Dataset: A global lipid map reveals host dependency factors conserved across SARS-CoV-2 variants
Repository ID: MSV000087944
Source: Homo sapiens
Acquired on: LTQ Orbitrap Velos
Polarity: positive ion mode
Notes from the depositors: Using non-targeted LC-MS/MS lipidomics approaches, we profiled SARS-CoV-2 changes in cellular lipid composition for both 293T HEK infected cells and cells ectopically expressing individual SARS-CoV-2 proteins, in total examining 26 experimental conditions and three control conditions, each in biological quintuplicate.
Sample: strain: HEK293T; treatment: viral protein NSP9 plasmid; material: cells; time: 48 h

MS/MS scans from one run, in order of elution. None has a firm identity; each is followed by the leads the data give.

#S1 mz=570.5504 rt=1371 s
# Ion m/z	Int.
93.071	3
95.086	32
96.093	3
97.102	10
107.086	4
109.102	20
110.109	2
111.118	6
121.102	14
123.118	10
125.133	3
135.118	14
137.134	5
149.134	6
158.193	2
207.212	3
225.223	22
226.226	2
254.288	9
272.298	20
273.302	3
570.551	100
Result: Tentative composition C35H72NO4+. This scan alone may not settle the call. (p = 0.57).
Peaks: m/z 570.551 C35H72NO4+ precursor | m/z 225.223 C15H29O+ | m/z 207.212 C15H27+ | m/z 149.134 C11H17+ | m/z 137.134 C10H17+ | m/z 135.118 C10H15+ | m/z 125.133 C9H17+ | m/z 123.118 C9H15+ | m/z 121.102 C9H13+ | m/z 111.118 C8H15+ | m/z 109.102 C8H13+ | m/z 107.086 C8H11+ | m/z 97.102 C7H13+ | m/z 95.086 C7H11+ | m/z 93.071 C7H9+

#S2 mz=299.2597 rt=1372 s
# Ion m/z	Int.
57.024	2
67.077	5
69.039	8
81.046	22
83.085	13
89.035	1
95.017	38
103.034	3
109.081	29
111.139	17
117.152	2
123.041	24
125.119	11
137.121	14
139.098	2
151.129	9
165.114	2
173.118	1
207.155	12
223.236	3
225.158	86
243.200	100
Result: The ion is C18H35O3+. This scan alone may not settle the call. Some main peaks are unassigned, so the spectrum may be mixed.

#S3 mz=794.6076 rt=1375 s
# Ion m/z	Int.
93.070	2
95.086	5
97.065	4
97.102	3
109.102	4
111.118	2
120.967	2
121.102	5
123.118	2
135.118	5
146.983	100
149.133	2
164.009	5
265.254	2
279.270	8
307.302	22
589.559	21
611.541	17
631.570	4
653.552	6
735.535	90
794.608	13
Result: Tentatively the lipid PC O-36:2 (C44H86NO7P, [M+Na]+). (p = 0.65).
Peaks: m/z 794.608 C44H86NNaO7P+ precursor | m/z 735.535 C41H77NaO7P+ (loss of C3H9N) | m/z 611.541 C39H72NaO3+ | m/z 589.559 C39H73O3+ | m/z 307.302 C21H39O+ | m/z 279.270 C19H35O+ | m/z 164.009 C2H8NNaO4P+ | m/z 146.983 C2H5NaO4P+ | m/z 135.118 C10H15+ | m/z 121.102 C9H13+ | m/z 109.102 C8H13+ | m/z 95.086 C7H11+

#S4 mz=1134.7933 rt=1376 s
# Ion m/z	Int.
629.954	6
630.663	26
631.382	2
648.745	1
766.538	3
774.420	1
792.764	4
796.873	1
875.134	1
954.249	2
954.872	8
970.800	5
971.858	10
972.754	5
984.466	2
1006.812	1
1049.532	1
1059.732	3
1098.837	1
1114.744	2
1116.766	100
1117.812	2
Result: Tentative composition C60H112NO18+. This scan alone may not settle the call.

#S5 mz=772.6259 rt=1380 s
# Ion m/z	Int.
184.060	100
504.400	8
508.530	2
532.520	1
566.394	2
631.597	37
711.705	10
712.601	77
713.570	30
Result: Tentative composition C44H87NO7P+. This scan alone may not settle the call.

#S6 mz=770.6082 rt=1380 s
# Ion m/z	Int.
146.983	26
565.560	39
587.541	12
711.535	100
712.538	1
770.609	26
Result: C42H86NNaO7P+; most likely C42H86NO7P as [M+Na]+. No structure assigned. Likely class: Glycerophospholipids. (p = 0.87).
Peaks: m/z 770.609 C42H86NNaO7P+ precursor | m/z 711.535 C39H77NaO7P+ (loss of C3H9N) | m/z 565.560 C37H73O3+ | m/z 146.983 C2H5NaO4P+

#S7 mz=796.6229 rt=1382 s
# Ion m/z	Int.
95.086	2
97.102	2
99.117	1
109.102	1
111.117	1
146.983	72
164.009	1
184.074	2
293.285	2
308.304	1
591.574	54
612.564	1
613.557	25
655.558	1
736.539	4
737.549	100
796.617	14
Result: Tentative composition C44H88NNaO7P+. Likely class: Glycerophospholipids. (p = 0.80).
Peaks: m/z 796.617 C44H88NNaO7P+ precursor | m/z 737.549 C41H79NaO7P+ (loss of C3H9N) | m/z 613.557 C39H74NaO3+ | m/z 591.574 C39H75O3+ | m/z 146.983 C2H5NaO4P+

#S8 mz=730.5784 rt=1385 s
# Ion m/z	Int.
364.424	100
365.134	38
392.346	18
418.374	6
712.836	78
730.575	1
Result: Tentative composition C41H81NO7P+. This scan alone may not settle the call. Some main peaks are unassigned, so the spectrum may be mixed.

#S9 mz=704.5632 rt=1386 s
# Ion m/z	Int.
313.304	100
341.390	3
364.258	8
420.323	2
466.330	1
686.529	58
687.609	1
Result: Tentative composition C39H79NO7P+. This scan alone may not settle the call. (p = 0.68)

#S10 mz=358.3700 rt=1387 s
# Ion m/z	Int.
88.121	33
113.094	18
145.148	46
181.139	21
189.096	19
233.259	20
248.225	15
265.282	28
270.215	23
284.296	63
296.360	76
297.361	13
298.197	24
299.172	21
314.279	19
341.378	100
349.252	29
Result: The ion is C22H48NO2+.

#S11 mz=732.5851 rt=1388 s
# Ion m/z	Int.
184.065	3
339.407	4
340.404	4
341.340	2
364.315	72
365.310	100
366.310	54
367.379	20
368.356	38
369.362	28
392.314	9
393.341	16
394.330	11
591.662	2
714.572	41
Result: Tentative composition C41H81NO7P+. The selected precursor is its M+2 isotope peak. (p = 0.58)

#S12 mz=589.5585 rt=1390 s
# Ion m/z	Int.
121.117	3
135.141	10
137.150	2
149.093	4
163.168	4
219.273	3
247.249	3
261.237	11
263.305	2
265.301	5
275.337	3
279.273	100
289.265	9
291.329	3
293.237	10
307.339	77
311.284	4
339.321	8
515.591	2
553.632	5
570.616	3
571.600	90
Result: The ion is C39H73O3+. This scan alone may not settle the call. Some main peaks are unassigned, so the spectrum may be mixed.

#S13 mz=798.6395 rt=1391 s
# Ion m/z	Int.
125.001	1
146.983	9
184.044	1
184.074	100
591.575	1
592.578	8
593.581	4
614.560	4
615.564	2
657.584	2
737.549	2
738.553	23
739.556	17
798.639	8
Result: Tentatively the lipid PC O-38:3 (C46H88NO7P, [M+H]+). This scan alone may not settle the call. (p = 0.58).
Peaks: m/z 798.639 C46H89NO7P+ precursor | m/z 184.074 C5H15NO4P+

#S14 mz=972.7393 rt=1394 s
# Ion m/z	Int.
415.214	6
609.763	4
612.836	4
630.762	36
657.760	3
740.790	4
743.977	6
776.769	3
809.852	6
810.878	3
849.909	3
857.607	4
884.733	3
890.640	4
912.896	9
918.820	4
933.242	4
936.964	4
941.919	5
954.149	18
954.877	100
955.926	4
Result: Tentative composition C54H102NO13+. This scan alone may not settle the call.

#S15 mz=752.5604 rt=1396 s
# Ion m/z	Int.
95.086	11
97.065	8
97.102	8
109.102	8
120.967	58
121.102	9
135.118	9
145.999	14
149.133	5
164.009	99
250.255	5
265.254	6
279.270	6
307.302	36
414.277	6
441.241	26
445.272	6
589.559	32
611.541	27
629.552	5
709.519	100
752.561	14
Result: C41H80NNaO7P+; most likely C41H80NO7P as [M+Na]+. No structure assigned. Likely class: Glycerophospholipids. This scan alone may not settle the call. (p = 0.77).
Peaks: m/z 752.561 C41H80NNaO7P+ precursor | m/z 709.519 C39H75NaO7P+ (loss of C2H5N) | m/z 629.552 C39H74NaO4+ | m/z 611.541 C39H72NaO3+ | m/z 589.559 C39H73O3+ | m/z 445.272 C21H43NaO6P+ | m/z 441.241 C21H39NaO6P+ | m/z 414.277 C20H42NNaO4P+ | m/z 307.302 C21H39O+ | m/z 279.270 C19H35O+ | m/z 265.254 C18H33O+ | m/z 250.255 C17H32N+ | m/z 164.009 C2H8NNaO4P+ | m/z 149.133 C11H17+ | m/z 145.999 C2H6NNaO3P+ | m/z 135.118 C10H15+ | m/z 121.102 C9H13+ | m/z 109.102 C8H13+ | m/z 97.102 C7H13+ | m/z 97.065 C6H9O+ | m/z 95.086 C7H11+
